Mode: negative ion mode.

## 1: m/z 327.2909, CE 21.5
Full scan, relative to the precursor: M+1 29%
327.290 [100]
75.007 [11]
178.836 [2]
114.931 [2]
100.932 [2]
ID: Best ion formula, uncertain: C20H39O3-. RT = 8.6 min

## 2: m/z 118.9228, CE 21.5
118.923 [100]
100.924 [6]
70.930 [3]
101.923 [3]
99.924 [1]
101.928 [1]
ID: Likely inorganic or metal-containing ion. RT = 8.6 min

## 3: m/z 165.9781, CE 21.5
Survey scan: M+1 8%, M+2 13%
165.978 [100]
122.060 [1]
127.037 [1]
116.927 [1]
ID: Likely inorganic or metal-containing ion. This scan alone may not settle the call. RT = 8.6 min

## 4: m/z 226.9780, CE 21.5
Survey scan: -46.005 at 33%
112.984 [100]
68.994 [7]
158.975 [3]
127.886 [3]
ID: Likely inorganic or metal-containing ion. This scan alone may not settle the call. RT = 8.6 min

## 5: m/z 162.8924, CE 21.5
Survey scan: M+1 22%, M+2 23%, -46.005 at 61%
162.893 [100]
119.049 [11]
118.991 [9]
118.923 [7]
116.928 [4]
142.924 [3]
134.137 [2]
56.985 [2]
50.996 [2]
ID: Likely inorganic or metal-containing ion. This scan alone may not settle the call. RT = 8.6 min

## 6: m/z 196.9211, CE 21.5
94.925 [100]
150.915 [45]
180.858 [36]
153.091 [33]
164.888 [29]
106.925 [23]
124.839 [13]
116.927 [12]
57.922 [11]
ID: Likely inorganic or metal-containing ion. RT = 8.6 min

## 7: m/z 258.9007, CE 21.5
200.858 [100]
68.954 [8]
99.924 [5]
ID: Likely inorganic or metal-containing ion. This scan alone may not settle the call. RT = 8.6 min

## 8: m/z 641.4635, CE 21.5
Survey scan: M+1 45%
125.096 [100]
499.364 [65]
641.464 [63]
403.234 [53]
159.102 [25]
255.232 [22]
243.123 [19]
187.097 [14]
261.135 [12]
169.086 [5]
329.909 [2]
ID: The ion is C36H65O9-. RT = 8.6 min.
Peak assignments: 159.102 C8H15O3- | 169.086 C9H13O3- | 187.097 C9H15O4- | 243.123 C12H19O5- | 255.232 C16H31O2- | 261.135 C12H21O6- | 403.234 C20H35O8- | 499.364 C28H51O7- | 641.464 C36H65O9- (precursor)

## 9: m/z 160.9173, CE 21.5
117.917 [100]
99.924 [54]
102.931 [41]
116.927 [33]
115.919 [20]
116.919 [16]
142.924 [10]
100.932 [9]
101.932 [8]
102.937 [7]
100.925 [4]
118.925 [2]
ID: Likely inorganic or metal-containing ion. The spectrum may be mixed. RT = 8.6 min

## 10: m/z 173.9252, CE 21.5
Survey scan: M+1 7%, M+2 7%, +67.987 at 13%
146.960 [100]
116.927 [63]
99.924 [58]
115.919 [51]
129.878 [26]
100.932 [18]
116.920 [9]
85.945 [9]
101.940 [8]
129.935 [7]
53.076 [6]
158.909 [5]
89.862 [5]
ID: Likely inorganic or metal-containing ion. RT = 8.6 min

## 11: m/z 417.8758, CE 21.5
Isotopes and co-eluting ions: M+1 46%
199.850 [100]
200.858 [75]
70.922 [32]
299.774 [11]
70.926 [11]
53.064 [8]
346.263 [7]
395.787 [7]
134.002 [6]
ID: Likely inorganic or metal-containing ion. RT = 8.6 min

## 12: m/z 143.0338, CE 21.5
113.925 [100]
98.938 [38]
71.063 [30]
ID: Likely inorganic or metal-containing ion. The spectrum may be mixed. RT = 8.6 min

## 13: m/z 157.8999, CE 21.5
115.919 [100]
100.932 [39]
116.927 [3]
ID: Likely inorganic or metal-containing ion. RT = 8.6 min

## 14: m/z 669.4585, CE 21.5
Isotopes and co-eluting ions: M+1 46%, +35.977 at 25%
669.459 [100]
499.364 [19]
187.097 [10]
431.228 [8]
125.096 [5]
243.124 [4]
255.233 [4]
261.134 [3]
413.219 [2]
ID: Best ion formula, uncertain: C37H65O10-. RT = 8.7 min.
Peak assignments: 187.097 C9H15O4- | 243.124 C12H19O5- | 255.233 C16H31O2- | 261.134 C12H21O6- | 413.219 C21H33O8- | 431.228 C21H35O9- | 499.364 C28H51O7- | 669.459 C37H65O10- (precursor)

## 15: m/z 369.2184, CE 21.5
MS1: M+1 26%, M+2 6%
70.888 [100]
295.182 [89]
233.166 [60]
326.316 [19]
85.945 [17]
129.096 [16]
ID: Best ion formula, uncertain: C22H29N2O3-. This scan alone may not settle the call. RT = 8.7 min

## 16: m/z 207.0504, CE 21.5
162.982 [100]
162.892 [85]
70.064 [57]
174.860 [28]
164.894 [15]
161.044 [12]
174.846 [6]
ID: Likely inorganic or metal-containing ion. The spectrum may be mixed. RT = 8.7 min

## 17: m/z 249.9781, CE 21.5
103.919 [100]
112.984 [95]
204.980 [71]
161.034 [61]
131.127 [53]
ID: Likely inorganic or metal-containing ion. RT = 8.7 min

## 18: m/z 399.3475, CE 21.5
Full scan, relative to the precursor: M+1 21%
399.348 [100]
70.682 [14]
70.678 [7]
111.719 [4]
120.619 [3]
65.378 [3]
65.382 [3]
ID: Best ion formula, uncertain: C24H47O4-. This scan alone may not settle the call. RT = 8.7 min

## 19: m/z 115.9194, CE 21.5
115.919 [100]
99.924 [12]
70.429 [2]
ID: Likely inorganic or metal-containing ion. This scan alone may not settle the call. RT = 8.7 min

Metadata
Source: Solanum lycopersicum
Acquired on: Thermo Q Exactive Plus Orbitrap
Preparation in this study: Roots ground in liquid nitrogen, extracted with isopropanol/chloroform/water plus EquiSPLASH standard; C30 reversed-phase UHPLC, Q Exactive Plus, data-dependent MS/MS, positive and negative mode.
Method: C30 reversed phase, negative mode
Extract: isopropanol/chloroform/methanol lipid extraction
Material: roots
Strain: Moneymaker
Treatment: hypoxia (48 h waterlogging)
Dataset: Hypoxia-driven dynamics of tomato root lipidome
